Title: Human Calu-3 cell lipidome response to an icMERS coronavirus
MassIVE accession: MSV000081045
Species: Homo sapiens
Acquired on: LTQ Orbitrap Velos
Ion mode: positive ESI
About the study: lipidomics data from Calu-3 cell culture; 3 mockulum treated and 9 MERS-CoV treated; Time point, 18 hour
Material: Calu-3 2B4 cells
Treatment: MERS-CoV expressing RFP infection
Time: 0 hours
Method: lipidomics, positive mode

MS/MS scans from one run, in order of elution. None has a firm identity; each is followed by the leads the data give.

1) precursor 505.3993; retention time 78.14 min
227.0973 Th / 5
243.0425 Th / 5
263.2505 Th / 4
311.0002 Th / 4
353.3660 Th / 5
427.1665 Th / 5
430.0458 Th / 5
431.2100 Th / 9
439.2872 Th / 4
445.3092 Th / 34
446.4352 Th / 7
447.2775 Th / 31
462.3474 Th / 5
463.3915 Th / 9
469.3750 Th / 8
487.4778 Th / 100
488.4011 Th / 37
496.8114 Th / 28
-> Ion formula probably C30H53N2O4+. A better scan would help confirm this.

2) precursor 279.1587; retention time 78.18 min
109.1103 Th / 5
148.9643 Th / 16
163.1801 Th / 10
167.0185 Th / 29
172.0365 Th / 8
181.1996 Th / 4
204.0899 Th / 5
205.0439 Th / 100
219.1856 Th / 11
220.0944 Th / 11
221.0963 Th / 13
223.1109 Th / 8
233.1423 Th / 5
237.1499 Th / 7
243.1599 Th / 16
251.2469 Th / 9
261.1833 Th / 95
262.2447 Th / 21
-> Ion formula probably C16H23O4+. A better scan would help confirm this. Much of the strong signal is not assigned to this ion.

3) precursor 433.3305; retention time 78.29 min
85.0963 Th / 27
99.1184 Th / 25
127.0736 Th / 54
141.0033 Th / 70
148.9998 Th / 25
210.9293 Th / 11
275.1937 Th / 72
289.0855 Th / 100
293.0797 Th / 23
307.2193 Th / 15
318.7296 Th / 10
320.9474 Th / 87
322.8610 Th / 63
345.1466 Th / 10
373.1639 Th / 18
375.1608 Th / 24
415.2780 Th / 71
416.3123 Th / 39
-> Ion formula probably C27H45O4+. A better scan would help confirm this. Much of the strong signal is not assigned to this ion.

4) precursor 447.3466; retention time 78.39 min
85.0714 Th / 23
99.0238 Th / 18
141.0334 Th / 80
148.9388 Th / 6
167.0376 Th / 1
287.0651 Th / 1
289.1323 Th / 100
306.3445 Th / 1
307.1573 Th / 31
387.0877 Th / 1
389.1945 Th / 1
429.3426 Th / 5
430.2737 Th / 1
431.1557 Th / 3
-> Ion formula probably C28H47O4+. A better scan would help confirm this. Much of the strong signal is not assigned to this ion.

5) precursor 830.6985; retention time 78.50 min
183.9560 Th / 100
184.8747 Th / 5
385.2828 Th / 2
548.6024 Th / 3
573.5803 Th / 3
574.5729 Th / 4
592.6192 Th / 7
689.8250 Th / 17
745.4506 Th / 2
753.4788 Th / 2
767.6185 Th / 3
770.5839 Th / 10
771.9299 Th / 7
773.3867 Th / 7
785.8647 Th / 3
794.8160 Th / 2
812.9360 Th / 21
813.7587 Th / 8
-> Ion formula probably C48H97NO7P+. A better scan would help confirm this.

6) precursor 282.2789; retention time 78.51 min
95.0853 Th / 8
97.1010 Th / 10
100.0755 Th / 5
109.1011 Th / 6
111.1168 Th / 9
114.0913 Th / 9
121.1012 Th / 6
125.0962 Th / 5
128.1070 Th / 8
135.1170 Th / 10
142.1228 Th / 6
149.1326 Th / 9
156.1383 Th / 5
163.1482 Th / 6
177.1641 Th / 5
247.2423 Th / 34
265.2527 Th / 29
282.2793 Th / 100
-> A weak lead: FA 18:1 amide, C18H35NO, [M+H]+.
Peak formulas, by exact mass: 282.2793: precursor | 265.2527: C18H33O+ | 247.2423: C18H31+ | 156.1383: C9H18NO+ | 149.1326: C11H17+ | 142.1228: C8H16NO+ | 135.1170: C10H15+ | 128.1070: C7H14NO+ | 125.0962: C8H13O+ | 121.1012: C9H13+ | 114.0913: C6H12NO+ | 111.1168: C8H15+ | 109.1011: C8H13+ | 100.0755: C5H10NO+ | 97.1010: C7H13+ | 95.0853: C7H11+

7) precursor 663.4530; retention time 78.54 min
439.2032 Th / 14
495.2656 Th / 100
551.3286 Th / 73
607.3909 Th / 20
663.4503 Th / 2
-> Tentatively Tris(2,4-di-tert-butylphenyl)phosphate, CC(C)(C)c1ccc(OP(=O)(Oc2ccc(C(C)(C)C)cc2C(C)(C)C)Oc2ccc(C(C)(C)C)cc2C(C)(C)C)c(C(C)(C)C)c1 (C42H63O4P, [M+H]+). Class: Organic phosphoric acids and derivatives.
Peak formulas, by exact mass: 663.4503: precursor | 607.3909: C38H56O4P+ | 551.3286: C34H48O4P+ | 495.2656: C30H40O4P+ | 439.2032: C26H32O4P+
Chance of each structure for C42H63O4P [M+H]+: Tris(2,4-di-tert-butylphenyl)phosphate, CC(C)(C)c1ccc(OP(=O)(Oc2ccc(C(C)(C)C)cc2C(C)(C)C)Oc2ccc(C(C)(C)C)cc2C(C)(C)C)c(C(C)(C)C)c1: 54% | tris(3,5-ditert-butylphenyl) phosphate, CC(C)(C)c1cc(OP(=O)(Oc2cc(C(C)(C)C)cc(C(C)(C)C)c2)Oc2cc(C(C)(C)C)cc(C(C)(C)C)c2)cc(C(C)(C)C)c1: 4% | other: 42%

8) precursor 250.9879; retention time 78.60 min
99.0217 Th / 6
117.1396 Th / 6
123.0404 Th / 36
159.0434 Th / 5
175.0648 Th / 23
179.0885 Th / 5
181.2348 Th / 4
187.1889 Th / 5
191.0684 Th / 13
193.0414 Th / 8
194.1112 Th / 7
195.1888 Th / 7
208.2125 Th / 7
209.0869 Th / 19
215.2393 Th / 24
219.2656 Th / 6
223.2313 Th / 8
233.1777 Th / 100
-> Reads as inorganic or metal-containing ion. A better scan would help confirm this.

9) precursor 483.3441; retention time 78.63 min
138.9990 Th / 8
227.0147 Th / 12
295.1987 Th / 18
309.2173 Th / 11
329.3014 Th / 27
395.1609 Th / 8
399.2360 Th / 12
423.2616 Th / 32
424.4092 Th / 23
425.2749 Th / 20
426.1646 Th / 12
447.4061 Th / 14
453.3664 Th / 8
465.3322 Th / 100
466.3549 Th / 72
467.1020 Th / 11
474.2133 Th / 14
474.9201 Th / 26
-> Ion formula probably C29H48NaO4+. A better scan would help confirm this.

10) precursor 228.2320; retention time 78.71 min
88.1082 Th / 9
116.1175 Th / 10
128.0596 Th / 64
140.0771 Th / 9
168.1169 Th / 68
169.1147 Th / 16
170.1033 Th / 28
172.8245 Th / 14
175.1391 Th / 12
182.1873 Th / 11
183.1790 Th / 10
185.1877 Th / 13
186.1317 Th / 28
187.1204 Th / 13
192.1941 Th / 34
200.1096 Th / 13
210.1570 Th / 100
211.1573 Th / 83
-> Ion formula probably C14H30NO+. Much of the strong signal is not assigned to this ion.

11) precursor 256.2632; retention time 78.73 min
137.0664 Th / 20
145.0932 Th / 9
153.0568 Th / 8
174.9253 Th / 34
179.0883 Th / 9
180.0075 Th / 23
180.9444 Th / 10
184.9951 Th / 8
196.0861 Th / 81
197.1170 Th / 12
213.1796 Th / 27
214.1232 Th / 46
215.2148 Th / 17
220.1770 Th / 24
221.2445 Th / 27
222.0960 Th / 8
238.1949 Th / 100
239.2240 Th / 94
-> Ion formula probably C16H34NO+. A better scan would help confirm this.

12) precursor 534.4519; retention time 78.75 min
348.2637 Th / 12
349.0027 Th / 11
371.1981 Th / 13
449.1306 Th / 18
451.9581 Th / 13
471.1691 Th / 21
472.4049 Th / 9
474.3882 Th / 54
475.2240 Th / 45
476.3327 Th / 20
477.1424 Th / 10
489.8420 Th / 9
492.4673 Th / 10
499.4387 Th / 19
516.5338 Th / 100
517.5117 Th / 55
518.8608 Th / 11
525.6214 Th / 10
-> Ion formula probably C33H60NO4+. A better scan would help confirm this.

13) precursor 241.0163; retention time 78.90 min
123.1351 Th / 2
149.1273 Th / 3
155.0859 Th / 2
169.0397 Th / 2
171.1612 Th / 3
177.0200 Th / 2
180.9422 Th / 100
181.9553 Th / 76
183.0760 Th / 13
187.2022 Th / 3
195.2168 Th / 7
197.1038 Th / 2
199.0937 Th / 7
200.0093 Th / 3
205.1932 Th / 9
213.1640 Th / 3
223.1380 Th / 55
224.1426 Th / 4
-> Reads as inorganic or metal-containing ion.

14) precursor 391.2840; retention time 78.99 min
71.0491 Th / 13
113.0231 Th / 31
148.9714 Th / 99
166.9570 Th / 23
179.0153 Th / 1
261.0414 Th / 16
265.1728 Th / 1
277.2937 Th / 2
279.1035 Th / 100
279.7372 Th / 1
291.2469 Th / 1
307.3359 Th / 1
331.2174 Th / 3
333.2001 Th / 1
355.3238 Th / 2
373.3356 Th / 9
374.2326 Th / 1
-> Ion formula probably C24H39O4+. A better scan would help confirm this. Much of the strong signal is not assigned to this ion.

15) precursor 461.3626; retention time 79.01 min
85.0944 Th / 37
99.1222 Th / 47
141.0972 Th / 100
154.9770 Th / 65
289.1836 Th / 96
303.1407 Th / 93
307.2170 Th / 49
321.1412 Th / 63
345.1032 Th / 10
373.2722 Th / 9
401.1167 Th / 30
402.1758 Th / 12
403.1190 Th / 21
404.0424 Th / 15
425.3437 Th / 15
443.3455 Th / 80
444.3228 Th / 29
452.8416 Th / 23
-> Ion formula probably C29H49O4+. A better scan would help confirm this. Much of the strong signal is not assigned to this ion.

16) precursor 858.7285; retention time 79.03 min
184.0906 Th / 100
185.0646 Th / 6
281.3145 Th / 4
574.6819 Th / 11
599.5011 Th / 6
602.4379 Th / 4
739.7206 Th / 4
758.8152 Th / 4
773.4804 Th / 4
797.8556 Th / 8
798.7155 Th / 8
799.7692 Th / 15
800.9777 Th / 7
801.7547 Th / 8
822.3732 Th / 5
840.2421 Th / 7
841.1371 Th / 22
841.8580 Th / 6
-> Ion formula probably C50H101NO7P+. A better scan would help confirm this. Much of the strong signal is not assigned to this ion.

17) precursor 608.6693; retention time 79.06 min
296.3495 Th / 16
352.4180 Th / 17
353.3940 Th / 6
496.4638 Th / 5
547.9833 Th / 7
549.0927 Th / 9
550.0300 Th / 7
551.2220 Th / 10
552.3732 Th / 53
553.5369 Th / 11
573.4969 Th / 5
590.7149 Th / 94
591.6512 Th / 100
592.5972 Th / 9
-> Reads as inorganic or metal-containing ion.

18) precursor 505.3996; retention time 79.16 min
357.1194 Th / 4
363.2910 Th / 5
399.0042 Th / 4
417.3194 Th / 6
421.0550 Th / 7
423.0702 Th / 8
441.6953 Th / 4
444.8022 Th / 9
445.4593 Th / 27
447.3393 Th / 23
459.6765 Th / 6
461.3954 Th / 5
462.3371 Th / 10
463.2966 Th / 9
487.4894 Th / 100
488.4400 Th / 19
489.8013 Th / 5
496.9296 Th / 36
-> Ion formula probably C30H53N2O4+. A better scan would help confirm this. Much of the strong signal is not assigned to this ion.

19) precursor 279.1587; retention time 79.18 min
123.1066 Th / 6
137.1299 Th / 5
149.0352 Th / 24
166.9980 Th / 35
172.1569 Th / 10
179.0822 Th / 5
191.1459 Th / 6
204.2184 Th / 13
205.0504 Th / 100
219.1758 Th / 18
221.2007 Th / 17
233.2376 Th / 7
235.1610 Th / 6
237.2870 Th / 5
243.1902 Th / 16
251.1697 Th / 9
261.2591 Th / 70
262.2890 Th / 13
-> The ion is C16H23O4+. A better scan would help confirm this. Much of the strong signal is not assigned to this ion.

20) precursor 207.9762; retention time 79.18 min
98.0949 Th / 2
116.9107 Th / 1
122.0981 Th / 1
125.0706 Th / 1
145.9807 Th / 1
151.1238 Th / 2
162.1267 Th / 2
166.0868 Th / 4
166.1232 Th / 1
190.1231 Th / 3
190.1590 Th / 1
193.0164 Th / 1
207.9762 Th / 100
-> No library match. Formula: undetermined.

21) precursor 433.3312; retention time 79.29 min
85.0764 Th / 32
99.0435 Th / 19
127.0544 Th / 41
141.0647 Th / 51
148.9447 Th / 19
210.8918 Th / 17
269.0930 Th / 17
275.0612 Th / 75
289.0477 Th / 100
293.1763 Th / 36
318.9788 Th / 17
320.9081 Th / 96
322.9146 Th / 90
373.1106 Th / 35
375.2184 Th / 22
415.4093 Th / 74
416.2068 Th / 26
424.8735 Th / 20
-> Ion formula probably C27H45O4+. Much of the strong signal is not assigned to this ion.

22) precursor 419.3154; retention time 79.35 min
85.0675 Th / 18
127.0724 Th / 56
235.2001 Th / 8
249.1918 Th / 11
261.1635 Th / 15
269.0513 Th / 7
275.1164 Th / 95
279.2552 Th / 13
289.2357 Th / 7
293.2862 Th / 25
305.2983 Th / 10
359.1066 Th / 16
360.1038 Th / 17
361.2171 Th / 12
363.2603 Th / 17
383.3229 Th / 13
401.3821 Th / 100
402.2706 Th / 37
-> Ion formula probably C26H43O4+. Much of the strong signal is not assigned to this ion.

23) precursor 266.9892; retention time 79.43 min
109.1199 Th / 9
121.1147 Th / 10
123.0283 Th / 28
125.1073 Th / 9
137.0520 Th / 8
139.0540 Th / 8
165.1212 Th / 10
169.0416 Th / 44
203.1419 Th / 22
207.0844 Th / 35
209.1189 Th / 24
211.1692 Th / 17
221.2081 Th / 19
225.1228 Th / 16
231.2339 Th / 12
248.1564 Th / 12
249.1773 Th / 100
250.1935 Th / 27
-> Reads as inorganic or metal-containing ion. A better scan would help confirm this.

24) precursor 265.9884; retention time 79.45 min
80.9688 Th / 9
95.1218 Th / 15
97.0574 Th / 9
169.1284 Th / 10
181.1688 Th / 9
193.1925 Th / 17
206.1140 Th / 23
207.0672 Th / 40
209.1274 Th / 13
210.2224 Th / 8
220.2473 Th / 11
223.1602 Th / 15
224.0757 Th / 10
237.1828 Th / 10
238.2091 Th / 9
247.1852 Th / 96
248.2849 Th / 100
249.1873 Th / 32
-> Reads as inorganic or metal-containing ion. A better scan would help confirm this.

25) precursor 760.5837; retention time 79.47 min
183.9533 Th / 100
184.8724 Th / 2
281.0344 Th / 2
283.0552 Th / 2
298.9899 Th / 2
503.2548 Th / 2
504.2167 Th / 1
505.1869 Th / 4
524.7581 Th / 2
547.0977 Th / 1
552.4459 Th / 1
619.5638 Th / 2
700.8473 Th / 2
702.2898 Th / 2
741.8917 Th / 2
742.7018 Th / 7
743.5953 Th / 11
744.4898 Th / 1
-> Ion formula probably C42H83NO8P+. A better scan would help confirm this. Much of the strong signal is not assigned to this ion.
